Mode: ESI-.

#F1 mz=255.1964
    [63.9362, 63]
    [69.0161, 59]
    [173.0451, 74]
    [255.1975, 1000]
The ion is C15H27O3-. A better scan would help confirm this. The spectrum may be mixed. Eluted at 1050 s. Collision energy 30.

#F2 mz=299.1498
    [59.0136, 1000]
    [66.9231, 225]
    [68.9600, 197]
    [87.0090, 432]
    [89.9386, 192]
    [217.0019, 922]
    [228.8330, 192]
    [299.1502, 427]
The ion is C15H23O6-. This ion alone may not settle the call. The spectrum may be mixed. Eluted at 1051 s. Collision energy 30.

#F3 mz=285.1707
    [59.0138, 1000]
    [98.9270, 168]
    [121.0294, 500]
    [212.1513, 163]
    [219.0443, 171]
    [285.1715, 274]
Best ion formula, uncertain: C15H25O5-. The spectrum may be mixed. Eluted at 1050 s. Collision energy 30.
Fragment ions: 285.1715: C15H25O5- (precursor) | 121.0294: C7H5O2- | 59.0138: C2H3O2-

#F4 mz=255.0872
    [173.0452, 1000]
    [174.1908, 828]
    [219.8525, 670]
Best ion formula, uncertain: C12H15O6-. A better scan would help confirm this. The spectrum may be mixed. Eluted at 1052 s. Collision energy 30.

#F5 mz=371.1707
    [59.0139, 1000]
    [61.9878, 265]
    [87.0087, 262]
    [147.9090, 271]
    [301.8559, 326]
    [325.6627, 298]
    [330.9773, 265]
Best ion formula, uncertain: C18H27O8-. The spectrum may be mixed. Eluted at 1050 s. Collision energy 30.

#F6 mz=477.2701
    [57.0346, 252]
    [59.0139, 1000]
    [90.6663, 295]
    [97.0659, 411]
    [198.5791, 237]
Best ion formula, uncertain: C23H41O10-. This ion alone may not settle the call. The spectrum may be mixed. Eluted at 1051 s. Collision energy 30.
Fragment ions: 97.0659: C6H9O- | 59.0139: C2H3O2- | 57.0346: C3H5O-

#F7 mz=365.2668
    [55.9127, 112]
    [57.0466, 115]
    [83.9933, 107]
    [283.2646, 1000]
Best ion formula, uncertain: C20H38NaO4-. This ion alone may not settle the call. Eluted at 1050 s. Collision energy 30.
Fragment ions: 283.2646: C18H35O2- (loss of C2H3NaO2)

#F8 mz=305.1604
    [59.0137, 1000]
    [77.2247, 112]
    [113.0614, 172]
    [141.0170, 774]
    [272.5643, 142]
Best ion formula, uncertain: C14H25O7-. A better scan would help confirm this. The spectrum may be mixed. Eluted at 1050 s. Collision energy 30.
Fragment ions: 113.0614: C6H9O2- | 59.0137: C2H3O2-

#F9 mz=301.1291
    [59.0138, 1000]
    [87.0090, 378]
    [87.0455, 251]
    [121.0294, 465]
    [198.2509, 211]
Best ion formula, uncertain: C14H21O7-. The spectrum may be mixed. Eluted at 1052 s. Collision energy 30.
Fragment ions: 121.0294: C7H5O2- | 87.0455: C4H7O2- | 87.0090: C3H3O3- | 59.0138: C2H3O2-

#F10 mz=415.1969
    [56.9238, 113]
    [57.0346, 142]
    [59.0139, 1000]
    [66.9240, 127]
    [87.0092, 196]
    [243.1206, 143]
Best ion formula, uncertain: C20H31O9-. The spectrum may be mixed. Eluted at 1050 s. Collision energy 30.
Fragment ions: 87.0092: C3H3O3- | 59.0139: C2H3O2- | 57.0346: C3H5O-

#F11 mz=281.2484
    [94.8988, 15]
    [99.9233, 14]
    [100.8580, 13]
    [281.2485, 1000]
The ion is C18H33O2-. May be an in-source fragment. Eluted at 1049 s. Collision energy 30.

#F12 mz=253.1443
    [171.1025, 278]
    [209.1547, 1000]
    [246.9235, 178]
C14H21O4-; most likely C14H22O4 as [M-H]-. No structure assigned. The spectrum may be mixed. Eluted at 1050 s. Collision energy 30.
Candidates for C14H22O4 [M-H]-, with the chance of each: C=C1C(=O)OC(CCCCCCCC)C1C(=O)O 26% | 4-methyl-2-octyl-5-oxo-2H-furan-3-carboxylic acid, CCCCCCCCC1OC(=O)C(C)=C1C(=O)O 4% | other 70%
Fragment ions: 209.1547: C13H21O2- (loss of CO2) | 171.1025: C9H15O3- (loss of C5H6O)

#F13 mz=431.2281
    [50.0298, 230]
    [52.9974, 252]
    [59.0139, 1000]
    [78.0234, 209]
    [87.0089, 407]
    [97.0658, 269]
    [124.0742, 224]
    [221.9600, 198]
The ion is C21H35O9-. A better scan would help confirm this. Eluted at 1051 s. Collision energy 30.
Fragment ions: 97.0658: C6H9O- | 87.0089: C3H3O3- | 59.0139: C2H3O2-

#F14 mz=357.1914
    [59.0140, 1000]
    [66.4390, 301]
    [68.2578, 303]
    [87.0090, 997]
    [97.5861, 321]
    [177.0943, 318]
The ion is C18H29O7-. The spectrum may be mixed. Eluted at 1050 s. Collision energy 30.
Fragment ions: 87.0090: C3H3O3- | 59.0140: C2H3O2-

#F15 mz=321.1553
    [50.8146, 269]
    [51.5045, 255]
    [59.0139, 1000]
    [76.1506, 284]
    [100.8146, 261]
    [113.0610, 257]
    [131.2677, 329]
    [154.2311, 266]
The ion is C14H25O8-. A better scan would help confirm this. Some main peaks are unassigned, so the spectrum may be mixed. Eluted at 1050 s. Collision energy 30.

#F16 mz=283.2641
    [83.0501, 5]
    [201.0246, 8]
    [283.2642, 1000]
The ion is C18H35O2-. A better scan would help confirm this. Eluted at 1051 s. Collision energy 30.

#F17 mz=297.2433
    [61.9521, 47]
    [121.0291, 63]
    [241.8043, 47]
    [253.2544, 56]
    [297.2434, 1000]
C18H33O3-; most likely C18H34O3 as [M-H]-. No structure assigned. Eluted at 1050 s. Collision energy 30.

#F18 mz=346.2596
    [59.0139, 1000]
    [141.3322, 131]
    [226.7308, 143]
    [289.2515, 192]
The ion is C18H36NO5-. A better scan would help confirm this. The spectrum may be mixed. Eluted at 1050 s. Collision energy 30.
Fragment ions: 59.0139: C2H3O2-

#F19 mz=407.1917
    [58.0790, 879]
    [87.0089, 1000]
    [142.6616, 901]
Best ion formula, uncertain: C18H31O10-. A better scan would help confirm this. Eluted at 1050 s. Collision energy 30.
Fragment ions: 87.0089: C3H3O3-

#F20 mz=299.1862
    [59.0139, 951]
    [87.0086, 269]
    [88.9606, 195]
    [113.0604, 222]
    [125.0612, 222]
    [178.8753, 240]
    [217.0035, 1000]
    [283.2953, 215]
Not annotated. The spectrum may be mixed. Eluted at 1050 s. Collision energy 30.

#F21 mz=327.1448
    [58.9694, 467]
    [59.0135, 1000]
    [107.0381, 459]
Best ion formula, uncertain: C16H23O7-. A better scan would help confirm this. The spectrum may be mixed. Eluted at 1051 s. Collision energy 30.
Fragment ions: 59.0135: C2H3O2-

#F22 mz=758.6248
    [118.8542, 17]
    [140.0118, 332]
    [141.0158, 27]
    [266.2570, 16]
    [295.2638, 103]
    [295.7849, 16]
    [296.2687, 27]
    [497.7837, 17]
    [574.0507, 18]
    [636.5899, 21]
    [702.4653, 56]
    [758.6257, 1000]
A weak lead: PE-Cer 41:1;O2, C43H87N2O6P, [M-H]-. The selected precursor is its M+1 isotope peak. Eluted at 1051 s. Collision energy 30.

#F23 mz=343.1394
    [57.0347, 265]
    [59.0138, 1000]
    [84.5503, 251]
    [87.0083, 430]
The ion is C16H23O8-. The spectrum may be mixed. Eluted at 1052 s. Collision energy 30.
Fragment ions: 87.0083: C3H3O3- | 59.0138: C2H3O2- | 57.0347: C3H5O-

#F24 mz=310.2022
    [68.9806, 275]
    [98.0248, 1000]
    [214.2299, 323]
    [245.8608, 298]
Best ion formula, uncertain: C17H28NO4-. A better scan would help confirm this. Eluted at 1052 s. Collision energy 30.
Fragment ions: 98.0248: C4H4NO2-

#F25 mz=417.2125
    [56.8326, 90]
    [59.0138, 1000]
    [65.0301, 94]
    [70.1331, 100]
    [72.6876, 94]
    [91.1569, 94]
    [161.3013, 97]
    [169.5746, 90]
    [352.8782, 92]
The ion is C20H33O9-. A better scan would help confirm this. The spectrum may be mixed. Eluted at 1051 s. Collision energy 30.
Fragment ions: 59.0138: C2H3O2-

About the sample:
Source: Caenorhabditis elegans
Instrument: Thermo Orbitrap ID-X Tribrid
Run details: method: negative mode lipidomics, C18; material: whole worms (day 1 adults); medium: NGM plates with OP50, 51 mM NaCl; genotype: osm-8(dr170) ptr-23(dr180) double mutant; time: day 1 adult; sample source: C.Elegans tissue
Title: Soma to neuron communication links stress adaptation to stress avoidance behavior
